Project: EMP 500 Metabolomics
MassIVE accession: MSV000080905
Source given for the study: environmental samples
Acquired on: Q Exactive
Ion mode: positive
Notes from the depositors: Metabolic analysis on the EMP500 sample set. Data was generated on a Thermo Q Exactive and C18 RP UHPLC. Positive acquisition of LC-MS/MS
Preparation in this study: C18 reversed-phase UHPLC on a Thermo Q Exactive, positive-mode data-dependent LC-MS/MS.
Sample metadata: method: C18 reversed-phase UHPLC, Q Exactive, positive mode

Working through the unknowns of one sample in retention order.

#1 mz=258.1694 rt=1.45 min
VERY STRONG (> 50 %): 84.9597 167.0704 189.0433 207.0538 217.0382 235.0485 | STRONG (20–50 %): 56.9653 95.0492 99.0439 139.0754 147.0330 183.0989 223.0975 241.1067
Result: Tentative composition C13H24NO4+. A better scan would help confirm this.

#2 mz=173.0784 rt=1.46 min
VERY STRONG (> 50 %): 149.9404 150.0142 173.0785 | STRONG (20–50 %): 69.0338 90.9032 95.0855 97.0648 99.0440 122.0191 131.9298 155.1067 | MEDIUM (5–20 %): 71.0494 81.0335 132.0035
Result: Tentative composition C6H14NaO4+. A better scan would help confirm this. Much of the strong signal is not assigned to this ion.

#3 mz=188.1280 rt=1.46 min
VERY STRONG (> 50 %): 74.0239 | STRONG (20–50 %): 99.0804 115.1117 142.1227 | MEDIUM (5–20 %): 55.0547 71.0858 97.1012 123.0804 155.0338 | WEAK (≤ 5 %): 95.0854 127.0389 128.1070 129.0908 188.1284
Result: [M+H]+ of C9H17NO3, probably 2-amino-4-oxononanoic acid, CCCCCC(=O)CC(N)C(=O)O. Confidence 0.70.
Ranked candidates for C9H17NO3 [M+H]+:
- 2-amino-4-oxononanoic acid, CCCCCC(=O)CC(N)C(=O)O: 0.70
- not listed: 0.30
Peak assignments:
- 188.1284 C9H18NO3+ precursor
- 142.1227 C8H16NO+ loss of CH2O2
- 123.0804 C8H11O+ loss of CH7NO2
- 115.1117 C7H15O+ loss of C2H3NO2
- 99.0804 C6H11O+ loss of C3H7NO2
- 97.1012 C7H13+ loss of C2H5NO3
- 74.0239 C2H4NO2+
- 71.0858 C5H11+
- 55.0547 C4H7+

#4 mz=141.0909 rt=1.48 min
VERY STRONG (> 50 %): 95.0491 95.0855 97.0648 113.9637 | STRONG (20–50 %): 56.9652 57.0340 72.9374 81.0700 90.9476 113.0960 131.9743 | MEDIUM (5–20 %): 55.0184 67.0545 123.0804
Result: Likely formula C8H12O2 ([M+H]+, ion C8H13O2+). Confidence 0.75.
Peak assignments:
- 123.0804 C8H11O+ loss of H2O
- 113.0960 C7H13O+ loss of CO
- 97.0648 C6H9O+ loss of C2H4O
- 95.0855 C7H11+ loss of CH2O2
- 95.0491 C6H7O+ loss of C2H6O
- 81.0700 C6H9+ loss of C2H4O2
- 67.0545 C5H7+ loss of C3H6O2
- 57.0340 C3H5O+ loss of C5H8O
- 55.0184 C3H3O+ loss of C5H10O

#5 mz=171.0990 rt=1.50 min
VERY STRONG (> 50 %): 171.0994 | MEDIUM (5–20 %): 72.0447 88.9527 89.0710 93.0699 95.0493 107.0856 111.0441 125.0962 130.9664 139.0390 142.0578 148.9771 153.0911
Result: Composition C7H16NaO3+; not identified further. Another ion of the same compound would help confirm this.

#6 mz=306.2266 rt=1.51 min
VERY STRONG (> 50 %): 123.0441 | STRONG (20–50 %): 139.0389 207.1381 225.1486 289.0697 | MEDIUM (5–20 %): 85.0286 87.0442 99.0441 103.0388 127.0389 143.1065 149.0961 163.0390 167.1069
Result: Tentative composition C15H32NO5+. A better scan would help confirm this. Confidence 0.65.
Peak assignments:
- 225.1486 C13H21O3+ loss of C2H11NO2
- 207.1381 C13H19O2+ loss of C2H13NO3
- 167.1069 C10H15O2+
- 149.0961 C10H13O+
- 143.1065 C8H15O2+
- 139.0389 C7H7O3+
- 127.0389 C6H7O3+
- 123.0441 C7H7O2+
- 103.0388 C4H7O3+
- 99.0441 C5H7O2+
- 87.0442 C4H7O2+
- 85.0286 C4H5O2+

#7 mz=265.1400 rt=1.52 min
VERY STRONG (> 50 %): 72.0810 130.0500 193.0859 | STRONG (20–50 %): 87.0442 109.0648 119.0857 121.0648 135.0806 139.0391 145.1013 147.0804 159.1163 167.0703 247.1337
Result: By mass alone: 130.0500 C5H8NO3+, 87.0442 C4H7O2+, 72.0810 C4H10N+.

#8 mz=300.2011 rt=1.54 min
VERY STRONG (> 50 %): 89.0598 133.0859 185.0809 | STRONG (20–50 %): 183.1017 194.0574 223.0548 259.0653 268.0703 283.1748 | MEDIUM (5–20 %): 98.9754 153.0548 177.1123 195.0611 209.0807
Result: [M+NH4]+ of C12H26O7; best candidate, uncertain: Hexaethylene glycol, OCCOCCOCCOCCOCCOCCO.

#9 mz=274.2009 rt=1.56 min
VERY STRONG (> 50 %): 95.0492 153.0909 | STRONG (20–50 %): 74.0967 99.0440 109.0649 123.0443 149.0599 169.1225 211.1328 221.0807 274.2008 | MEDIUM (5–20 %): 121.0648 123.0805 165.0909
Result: Tentative composition C14H28NO4+. A better scan would help confirm this. Confidence 0.73.
Peak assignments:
- 274.2008 C14H28NO4+ precursor
- 211.1328 C12H19O3+ loss of C2H9NO
- 169.1225 C10H17O2+
- 149.0599 C9H9O2+
- 123.0805 C8H11O+
- 123.0443 C7H7O2+
- 121.0648 C8H9O+
- 109.0649 C7H9O+
- 99.0440 C5H7O2+
- 95.0492 C6H7O+
- 74.0967 C4H12N+

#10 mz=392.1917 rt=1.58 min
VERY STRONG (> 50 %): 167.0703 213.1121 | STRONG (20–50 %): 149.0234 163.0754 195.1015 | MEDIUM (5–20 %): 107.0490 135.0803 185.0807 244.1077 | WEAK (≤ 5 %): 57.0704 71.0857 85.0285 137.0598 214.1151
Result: Tentatively Dihydrosyringin, COc1cc(CCCO)cc(OC)c1OC1OC(CO)C(O)C(O)C1O or a related isomer (C17H26O9, [M+NH4]+). Likely class: Organooxygen compounds. Confidence 0.62.
Ranked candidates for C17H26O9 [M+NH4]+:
- Dihydrosyringin, COc1cc(CCCO)cc(OC)c1OC1OC(CO)C(O)C(O)C1O: 0.62
- not listed: 0.38
Peak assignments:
- 213.1121 C11H17O4+
- 195.1015 C11H15O3+
- 185.0807 C9H13O4+
- 167.0703 C9H11O3+
- 163.0754 C10H11O2+
- 149.0234 C8H5O3+
- 137.0598 C8H9O2+
- 135.0803 C9H11O+
- 107.0490 C7H7O+
- 85.0285 C4H5O2+
- 71.0857 C5H11+

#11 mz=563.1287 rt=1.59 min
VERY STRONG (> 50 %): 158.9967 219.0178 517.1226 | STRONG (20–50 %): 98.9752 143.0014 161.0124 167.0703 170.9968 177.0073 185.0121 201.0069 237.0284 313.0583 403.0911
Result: Mass differences fit CH2O2 to 517.1226.

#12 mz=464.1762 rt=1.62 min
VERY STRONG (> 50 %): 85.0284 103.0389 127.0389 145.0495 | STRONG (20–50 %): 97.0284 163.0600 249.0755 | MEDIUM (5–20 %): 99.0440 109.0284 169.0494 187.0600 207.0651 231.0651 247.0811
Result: Tentatively COc1cc(OC2OC(COC(=O)CC(C)(O)CC(=O)O)C(O)C(O)C2O)ccc1O or a related isomer (C19H26O12, [M+NH4]+). Confidence 0.51.
Ranked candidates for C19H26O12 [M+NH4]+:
- COc1cc(OC2OC(COC(=O)CC(C)(O)CC(=O)O)C(O)C(O)C2O)ccc1O: 0.28
- not listed: 0.72
Peak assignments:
- 249.0755 C13H13O5+
- 247.0811 C10H15O7+
- 231.0651 C13H11O4+
- 207.0651 C11H11O4+
- 187.0600 C8H11O5+
- 169.0494 C8H9O4+
- 163.0600 C6H11O5+
- 145.0495 C6H9O4+
- 127.0389 C6H7O3+
- 109.0284 C6H5O2+
- 103.0389 C4H7O3+
- 99.0440 C5H7O2+
- 97.0284 C5H5O2+
- 85.0284 C4H5O2+

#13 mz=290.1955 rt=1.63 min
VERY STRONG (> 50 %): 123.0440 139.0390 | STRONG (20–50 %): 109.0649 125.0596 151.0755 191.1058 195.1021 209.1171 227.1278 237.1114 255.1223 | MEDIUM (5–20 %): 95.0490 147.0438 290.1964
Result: Likely formula C14H24O5 ([M+NH4]+, ion C14H28NO5+). A better scan would help confirm this. Confidence 0.89.
Peak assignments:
- 290.1964 C14H28NO5+ precursor
- 227.1278 C12H19O4+ loss of C2H9NO
- 209.1171 C12H17O3+ loss of C2H11NO2
- 195.1021 C11H15O3+ loss of C3H13NO2
- 191.1058 C12H15O2+ loss of C2H13NO3
- 151.0755 C9H11O2+
- 147.0438 C9H7O2+
- 139.0390 C7H7O3+
- 125.0596 C7H9O2+
- 123.0440 C7H7O2+
- 109.0649 C7H9O+
- 95.0490 C6H7O+

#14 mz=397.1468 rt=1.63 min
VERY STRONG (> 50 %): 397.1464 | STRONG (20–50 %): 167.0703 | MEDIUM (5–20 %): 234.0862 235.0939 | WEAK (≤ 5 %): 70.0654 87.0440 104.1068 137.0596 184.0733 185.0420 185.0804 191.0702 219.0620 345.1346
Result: Tentatively Dihydrosyringin, COc1cc(CCCO)cc(OC)c1OC1OC(CO)C(O)C(O)C1O or a related isomer (C17H26O9, [M+Na]+). Confidence 0.51.
Ranked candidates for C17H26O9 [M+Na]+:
- Dihydrosyringin, COc1cc(CCCO)cc(OC)c1OC1OC(CO)C(O)C(O)C1O: 0.41
- not listed: 0.59
Peak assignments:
- 397.1464 C17H26NaO9+ precursor
- 235.0939 C11H16NaO4+
- 234.0862 C11H15NaO4+•
- 191.0702 C11H11O3+
- 185.0804 C9H13O4+
- 185.0420 C6H10NaO5+
- 167.0703 C9H11O3+
- 137.0596 C8H9O2+
- 87.0440 C4H7O2+

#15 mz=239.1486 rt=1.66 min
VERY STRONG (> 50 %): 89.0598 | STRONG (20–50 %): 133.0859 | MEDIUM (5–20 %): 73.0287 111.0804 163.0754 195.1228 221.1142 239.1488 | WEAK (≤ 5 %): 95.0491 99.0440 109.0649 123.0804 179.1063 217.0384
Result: [M+H]+ of C10H22O6, probably pentaethylene glycol, OCCOCCOCCOCCOCCO. Confidence 0.81.
Ranked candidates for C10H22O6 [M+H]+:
- pentaethylene glycol, OCCOCCOCCOCCOCCO: 0.81
- not listed: 0.19
Peak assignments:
- 239.1488 C10H23O6+ precursor
- 195.1228 C8H19O5+ loss of C2H4O
- 133.0859 C6H13O3+
- 123.0804 C8H11O+
- 111.0804 C7H11O+
- 99.0440 C5H7O2+
- 95.0491 C6H7O+
- 89.0598 C4H9O2+
- 73.0287 C3H5O2+
